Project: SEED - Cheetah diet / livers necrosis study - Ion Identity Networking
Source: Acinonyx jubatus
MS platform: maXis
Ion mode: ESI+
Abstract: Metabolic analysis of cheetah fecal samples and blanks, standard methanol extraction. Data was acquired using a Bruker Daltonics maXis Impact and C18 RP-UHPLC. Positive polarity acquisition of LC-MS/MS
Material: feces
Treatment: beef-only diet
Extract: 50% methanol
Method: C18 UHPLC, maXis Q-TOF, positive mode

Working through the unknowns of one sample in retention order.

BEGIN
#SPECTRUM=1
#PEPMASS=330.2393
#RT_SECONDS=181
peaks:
70.066[6] "C4H8N+"
72.081[49] "C4H10N+"
84.055[4]
84.081[6] "C5H10N+"
86.097[100] "C5H12N+"
103.054[4] "C8H7+"
115.054[4]
120.080[7] "C8H10N+"
127.090[4]
128.073[4]
130.086[6] "C6H12NO2+"
132.044[6] "C8H6NO+"
132.078[4]
142.067[5]
143.116[4]
149.061[12] "C9H9O2+"
149.105[4]
156.104[4]
159.093[4] "C10H11N2+"
173.130[4]
185.165[65] "C10H21N2O+"
211.088[33]
211.145[5] "C11H19N2O2+"
212.088[4]
213.154[4]
231.171[12] "C11H23N2O3+ (loss of C5H9NO)"
282.122[5]
328.194[4]
END
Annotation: Likely formula C16H31N3O4 ([M+H]+, ion C16H32N3O4+).
Structure candidates for C16H31N3O4 [M+H]+, most likely first: Leu-Val-Val, CC(C)CC(N)C(=O)NC(C(=O)NC(C(=O)O)C(C)C)C(C)C (0.11); Ile-Val-Val, CCC(C)C(N)C(=O)NC(C(=O)NC(C(=O)O)C(C)C)C(C)C (0.05); Val-Ile-Val, CCC(C)C(NC(=O)C(N)C(C)C)C(=O)NC(C(=O)O)C(C)C (0.05); Val-Leu-Val, CC(C)CC(NC(=O)C(N)C(C)C)C(=O)NC(C(=O)O)C(C)C (0.03); none of these (0.76)

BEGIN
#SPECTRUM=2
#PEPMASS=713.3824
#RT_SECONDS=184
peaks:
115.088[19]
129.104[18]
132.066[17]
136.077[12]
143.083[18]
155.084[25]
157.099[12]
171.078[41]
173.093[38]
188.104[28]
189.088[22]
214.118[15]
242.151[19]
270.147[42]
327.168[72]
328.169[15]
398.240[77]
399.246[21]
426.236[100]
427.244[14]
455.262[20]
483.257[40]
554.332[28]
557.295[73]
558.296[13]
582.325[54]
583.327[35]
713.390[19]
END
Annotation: Small ions: 173.093 C7H13N2O3+, 136.077 C8H10NO+, 132.066 C5H10NO3+, 115.088 C5H11N2O+.

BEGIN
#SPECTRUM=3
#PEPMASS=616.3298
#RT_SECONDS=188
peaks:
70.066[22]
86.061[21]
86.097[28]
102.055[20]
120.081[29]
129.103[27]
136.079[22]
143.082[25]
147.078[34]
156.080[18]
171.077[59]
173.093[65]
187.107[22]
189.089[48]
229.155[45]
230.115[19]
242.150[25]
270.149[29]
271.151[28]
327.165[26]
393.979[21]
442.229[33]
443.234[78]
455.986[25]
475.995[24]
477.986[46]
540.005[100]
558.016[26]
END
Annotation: Small ions: 173.093 C7H13N2O3+, 171.077 C7H11N2O3+, 143.082 C6H11N2O2+, 120.081 C8H10N+, 102.055 C4H8NO2+, 86.097 C5H12N+, 86.061 C4H8NO+, 70.066 C4H8N+.

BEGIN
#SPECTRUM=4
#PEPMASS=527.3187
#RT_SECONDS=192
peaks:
70.066[21] "C4H8N+"
72.082[15]
86.097[15] "C5H12N+"
116.072[43] "C5H10NO2+"
129.103[100] "C6H13N2O+"
136.077[12] "C8H10NO+"
153.103[8] "C8H13N2O+"
155.083[24] "C7H11N2O2+"
156.079[9]
157.098[69] "C7H13N2O2+"
173.093[14] "C7H13N2O3+"
183.149[19] "C10H19N2O+"
189.088[11]
211.146[25] "C11H19N2O2+"
213.164[8] "C16H21+"
214.119[98] "C9H16N3O3+"
215.139[31]
228.172[8] "C11H22N3O2+"
230.111[15]
256.167[20] "C12H22N3O3+"
267.182[20]
268.166[12] "C13H22N3O3+"
285.192[74]
313.188[88] "C14H25N4O4+"
314.186[9]
339.240[9]
384.260[24]
412.255[11] "C19H34N5O5+"
END
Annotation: Likely formula C24H42N6O7 ([M+H]+, ion C24H43N6O7+). Likely class: Polypeptides.
Structure candidates for C24H42N6O7 [M+H]+, most likely first: CC(C)C(NC(=O)CN)C(=O)NCC(=O)NC(C(=O)NC(C(=O)N1CCCC1C(=O)O)C(C)C)C(C)C (in silico) (0.15); none of these (0.85)

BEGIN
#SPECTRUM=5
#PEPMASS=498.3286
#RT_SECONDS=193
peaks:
70.065[7] "C4H8N+"
72.081[10] "C4H10N+"
86.098[26] "C5H12N+"
102.055[5] "C4H8NO2+"
116.071[8] "C5H10NO2+"
120.083[16]
129.104[12]
136.076[16] "C8H10NO+"
141.102[7]
143.083[6] "C6H11N2O2+"
153.106[6]
155.082[7] "C7H11N2O2+"
157.098[11] "C7H13N2O2+"
169.098[6] "C8H13N2O2+"
173.092[8] "C7H13N2O3+"
185.165[44] "C10H21N2O+"
186.167[7]
187.108[100] "C8H15N2O3+"
188.112[8]
189.090[9]
197.126[5] "C5H17N4O4+"
197.166[9] "C11H21N2O+"
212.105[6]
213.161[54] "C11H21N2O2+"
225.124[12] "C11H17N2O3+"
231.096[6]
286.179[10]
338.218[6]
END
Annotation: Likely formula C24H43N5O6 ([M+H]+, ion C24H44N5O6+). Likely class: Polypeptides.

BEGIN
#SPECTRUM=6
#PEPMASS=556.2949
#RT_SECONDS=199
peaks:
70.066[24] "C4H8N+"
86.097[14] "C5H12N+"
101.070[10]
110.073[13]
116.072[36] "C5H10NO2+"
120.083[14]
129.103[31] "C6H13N2O+"
136.075[34] "C6H8N4+•"
137.079[9]
143.084[14]
155.081[19] "C5H9N5O+•"
157.100[11]
171.077[11] "C7H11N2O3+"
173.091[14]
189.089[20] "C7H13N2O4+"
201.124[10] "C9H17N2O3+"
209.092[19] "C8H11N5O2+•"
213.124[100] "C10H17N2O3+"
214.128[20]
227.102[27]
229.155[11] "C11H21N2O3+"
230.114[15] "C9H16N3O4+"
249.158[10] "C9H21N4O4+"
269.125[10]
298.177[9] "C14H24N3O4+"
300.156[13] "C13H22N3O5+"
326.167[18] "C10H24N5O7+"
343.197[10]
END
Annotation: Ion formula probably C25H42N5O9+. A better scan would help confirm this.
Structure candidates for C25H41N5O9 [M+H]+, most likely first: CC(=O)NC(C(=O)NC(C(=O)NC(C(=O)N1CCCC1C(=O)N1CCCC1C(=O)O)C(C)C)C(C)O)C(C)O (in silico) (0.13); none of these (0.87)

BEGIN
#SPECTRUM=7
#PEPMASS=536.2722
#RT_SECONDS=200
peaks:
70.067[18]
72.083[9]
84.045[17] "C4H6NO+"
86.098[17] "C5H12N+"
102.055[19] "C4H8NO2+"
116.072[16] "C5H10NO2+"
120.081[100] "C8H10N+"
129.067[59] "C5H9N2O2+"
129.104[16]
130.071[10]
132.103[10] "C6H14NO2+"
147.076[34]
155.083[34] "C7H11N2O2+"
173.092[13]
187.108[9]
195.078[14] "C9H11N2O3+"
212.104[18] "C9H14N3O3+"
223.072[13] "C10H11N2O4+"
230.113[21] "C9H16N3O4+"
231.112[12]
240.098[59] "C10H14N3O4+"
241.084[18] "C10H13N2O5+"
254.153[8]
258.109[28] "C10H16N3O5+"
265.120[10] "C13H17N2O4+"
279.169[25]
322.135[19] "C10H20N5O7+"
405.176[9]
END
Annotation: Ion formula probably C25H38N5O8+.

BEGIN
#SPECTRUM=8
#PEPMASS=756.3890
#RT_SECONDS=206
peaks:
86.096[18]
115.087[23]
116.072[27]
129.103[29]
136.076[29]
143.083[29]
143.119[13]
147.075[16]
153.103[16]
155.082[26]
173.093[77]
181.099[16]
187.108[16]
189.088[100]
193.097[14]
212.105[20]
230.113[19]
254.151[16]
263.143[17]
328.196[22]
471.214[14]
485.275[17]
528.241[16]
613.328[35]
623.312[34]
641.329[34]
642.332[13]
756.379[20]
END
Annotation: Small ions: 143.119 C7H15N2O+, 116.072 C5H10NO2+, 115.087 C5H11N2O+, 86.096 C5H12N+.

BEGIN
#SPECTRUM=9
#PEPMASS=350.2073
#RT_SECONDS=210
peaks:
86.097[86] "C5H12N+"
110.072[7] "C5H8N3+"
120.081[100] "C8H10N+"
120.976[6]
121.083[16]
130.066[7] "C9H8N+"
149.061[9] "C9H9O2+"
157.133[49] "C8H17N2O+"
158.140[6]
166.089[11]
180.078[5] "C8H10N3O2+"
185.130[8] "C9H17N2O2+"
271.064[22]
END
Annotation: [M+H]+ of C18H27N3O4; a weak lead is Ile-Ala-Phe, CCC(C)C(N)C(=O)NC(C)C(=O)NC(Cc1ccccc1)C(=O)O or something close to it. Likely class: Polypeptides.
Structure candidates for C18H27N3O4 [M+H]+, most likely first: Ile-Ala-Phe, CCC(C)C(N)C(=O)NC(C)C(=O)NC(Cc1ccccc1)C(=O)O (0.69); Leu-Ala-Phe, CC(C)CC(N)C(=O)NC(C)C(=O)NC(Cc1ccccc1)C(=O)O (0.06); none of these (0.25)

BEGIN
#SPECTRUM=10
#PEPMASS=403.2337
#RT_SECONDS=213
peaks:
86.098[12] "C5H12N+"
120.081[6] "C8H10N+"
127.087[7] "C6H11N2O+"
129.103[13] "C6H13N2O+"
130.067[36] "C9H8N+"
132.081[23] "C9H10N+"
136.078[8]
142.067[5]
143.119[7] "C7H15N2O+"
144.082[14] "C10H10N+"
145.078[12] "C9H9N2+"
159.093[100] "C10H11N2+"
160.095[18]
170.060[46] "C11H8NO+"
171.062[6]
184.112[5]
186.127[27]
187.086[30] "C11H11N2O+"
196.115[15]
199.119[6]
213.140[31] "C14H17N2+"
217.155[7] "C10H21N2O3+"
241.133[37] "C12H19NO4+•"
246.121[5]
258.160[54] "C15H20N3O+"
269.129[7] "C16H17N2O2+"
286.161[9]
400.251[7]
END
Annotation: [M+H]+ of C21H30N4O4; probably CC(C)C(NC(=O)C(NC(=O)C(N)Cc1c[nH]c2ccccc12)C(C)C)C(=O)O or a near isomer.
Structure candidates for C21H30N4O4 [M+H]+, most likely first: CC(C)C(NC(=O)C(NC(=O)C(N)Cc1c[nH]c2ccccc12)C(C)C)C(=O)O (0.71); none of these (0.29)

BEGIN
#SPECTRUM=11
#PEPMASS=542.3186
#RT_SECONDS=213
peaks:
70.066[8] "C4H8N+"
86.098[15] "C5H12N+"
102.056[2]
116.071[3]
120.083[3]
127.086[2]
128.073[2]
129.104[3]
132.101[3]
136.075[4]
143.119[3]
151.041[4]
155.081[6]
157.136[2]
173.093[23] "C7H13N2O3+"
183.078[6] "C8H11N2O3+"
183.149[4] "C10H19N2O+"
187.106[4]
201.086[19] "C6H11N5O3+•"
202.087[3]
215.140[6] "C10H19N2O3+"
224.104[2]
229.156[100] "C11H21N2O3+"
230.158[10]
286.178[2]
296.173[2]
302.154[2]
342.236[3]
END
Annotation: Likely formula C25H43N5O8 ([M+H]+, ion C25H44N5O8+).

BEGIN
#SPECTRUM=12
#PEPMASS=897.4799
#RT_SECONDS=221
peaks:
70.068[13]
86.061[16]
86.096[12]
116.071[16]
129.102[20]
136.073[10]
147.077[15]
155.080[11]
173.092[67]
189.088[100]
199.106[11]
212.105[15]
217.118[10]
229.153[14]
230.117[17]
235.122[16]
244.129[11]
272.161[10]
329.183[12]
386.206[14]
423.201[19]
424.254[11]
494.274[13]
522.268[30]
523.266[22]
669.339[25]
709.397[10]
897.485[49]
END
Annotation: Small ions: 173.092 C7H13N2O3+, 147.077 C5H11N2O3+, 116.071 C5H10NO2+, 86.096 C5H12N+, 86.061 C4H8NO+.

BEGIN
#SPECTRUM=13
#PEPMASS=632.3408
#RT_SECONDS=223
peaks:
86.062[4]
86.097[17] "C5H12N+"
130.061[5]
132.081[6] "C9H10N+"
133.063[8]
136.076[10] "C8H10NO+"
155.081[7]
159.092[9] "C10H11N2+"
173.092[9]
187.086[20]
189.088[9] "C7H13N2O4+"
199.182[16] "C11H23N2O+"
215.140[5] "C10H19N2O3+"
227.178[9] "C12H23N2O2+"
230.112[7]
243.136[4]
246.125[50] "C13H16N3O2+"
247.128[6]
258.143[4] "C6H20N5O6+"
270.144[9]
274.120[100] "C14H16N3O3+"
275.121[23]
279.133[5]
289.181[4] "C18H25O3+"
359.232[5]
387.204[31]
388.206[7]
500.282[7] "C28H34N7O2+"
END
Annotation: [M+H]+ of C30H45N7O8; a weak lead is CCC(C)C(NC(=O)C(CC(C)C)NC(=O)C(Cc1c[nH]c2ccccc12)NC(=O)C(N)CO)C(=O)NC(CC(N)=O)C(=O)O or something close to it.
Structure candidates for C30H45N7O8 [M+H]+, most likely first: CCC(C)C(NC(=O)C(CC(C)C)NC(=O)C(Cc1c[nH]c2ccccc12)NC(=O)C(N)CO)C(=O)NC(CC(N)=O)C(=O)O (0.13); CC(C)CC(NC(=O)C(CC(C)C)NC(=O)C(Cc1c[nH]c2ccccc12)NC(=O)C(N)CO)C(=O)NC(CC(N)=O)C(=O)O (in silico) (0.04); none of these (0.83)

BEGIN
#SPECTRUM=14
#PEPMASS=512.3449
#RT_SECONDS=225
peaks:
70.065[12] "C4H8N+"
86.097[19] "C5H12N+"
103.055[5] "C8H7+"
110.072[5] "C5H8N3+"
112.087[5] "C5H10N3+"
116.071[7] "C5H10NO2+"
120.079[7]
132.102[5] "C6H14NO2+"
144.102[5] "C7H14NO2+"
147.116[6]
155.081[5]
157.134[9] "C8H17N2O+"
184.065[14] "C11H8N2O+•"
185.130[14] "C9H17N2O2+"
206.086[5]
215.139[100]
216.114[5] "C12H14N3O+"
216.145[13]
238.146[6] "C13H20NO3+"
252.164[5]
283.127[11] "C11H17N5O4+•"
296.163[5]
328.234[5] "C15H30N5O3+"
335.234[6] "C19H31N2O3+"
400.178[6]
462.271[5]
509.255[5]
510.284[5]
END
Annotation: Ion formula probably C25H46N5O6+. A better scan would help confirm this.

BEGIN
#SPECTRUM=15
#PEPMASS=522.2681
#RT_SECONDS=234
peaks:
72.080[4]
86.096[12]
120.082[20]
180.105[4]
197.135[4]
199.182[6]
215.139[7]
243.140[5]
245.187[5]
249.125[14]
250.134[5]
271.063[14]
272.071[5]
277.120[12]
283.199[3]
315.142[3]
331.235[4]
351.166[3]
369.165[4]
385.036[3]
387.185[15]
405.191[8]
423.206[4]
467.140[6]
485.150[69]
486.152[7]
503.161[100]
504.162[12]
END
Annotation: Small ions: 120.082 C8H10N+, 86.096 C5H12N+.

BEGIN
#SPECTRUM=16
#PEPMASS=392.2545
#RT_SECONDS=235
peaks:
86.096[20] "C5H12N+"
120.081[100] "C8H10N+"
121.083[4]
126.028[4]
233.163[22]
315.023[43]
END
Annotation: [M+H]+ of C21H33N3O4; a weak lead is Phe-Leu-Ile, CCC(C)C(NC(=O)C(CC(C)C)NC(=O)C(N)Cc1ccccc1)C(=O)O or something close to it. Likely class: Polypeptides.

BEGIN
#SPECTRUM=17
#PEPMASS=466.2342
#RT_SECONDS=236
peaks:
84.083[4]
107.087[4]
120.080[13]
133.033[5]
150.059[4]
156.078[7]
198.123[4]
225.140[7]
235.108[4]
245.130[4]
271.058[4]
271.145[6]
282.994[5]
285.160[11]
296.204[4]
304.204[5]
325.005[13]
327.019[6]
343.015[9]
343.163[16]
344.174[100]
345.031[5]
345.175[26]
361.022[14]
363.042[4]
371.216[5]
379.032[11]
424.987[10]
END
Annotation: Small ions: 120.080 C8H10N+. Tentative formulas, best first: C26H32N3O5+ 0.21.

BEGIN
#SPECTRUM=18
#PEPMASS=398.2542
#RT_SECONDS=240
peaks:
79.056[7]
81.070[9] "C6H9+"
85.029[22] "C4H5O2+"
91.054[19]
93.071[17] "C7H9+"
95.087[20] "C7H11+"
105.071[12] "C8H9+"
107.088[15]
115.055[8] "C9H7+"
115.959[9]
119.086[27] "C9H11+"
121.101[12] "C9H13+"
133.103[34]
135.117[21] "C10H15+"
144.104[34]
149.099[7]
159.116[15]
161.133[54] "C12H17+"
162.114[8] "C7H16NO3+"
173.046[10] "C7H9O5+"
175.151[13]
177.129[11] "C12H17O+"
201.130[7]
203.144[17] "C14H19O+"
221.154[9] "C14H21O2+"
232.118[100] "C10H18NO5+"
323.185[12]
398.254[41] "C21H36NO6+ precursor"
END
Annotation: Likely formula C21H35NO6 ([M+H]+, ion C21H36NO6+).

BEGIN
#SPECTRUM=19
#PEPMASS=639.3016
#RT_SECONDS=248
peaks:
120.082[2]
166.088[2]
180.104[2]
261.161[2]
345.070[2]
345.145[100] "C18H21N2O5+"
346.147[22]
347.150[3]
470.230[9] "C25H32N3O6+"
471.227[3]
502.230[2]
514.219[4] "C26H32N3O8+"
515.225[2]
538.249[4]
542.252[15] "C28H36N3O8+ (loss of C5H7NO)"
543.250[2]
639.305[6] "C33H43N4O9+ precursor"
END
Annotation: Likely formula C33H42N4O9 ([M+H]+, ion C33H43N4O9+). Likely class: Tetrapyrroles and derivatives.
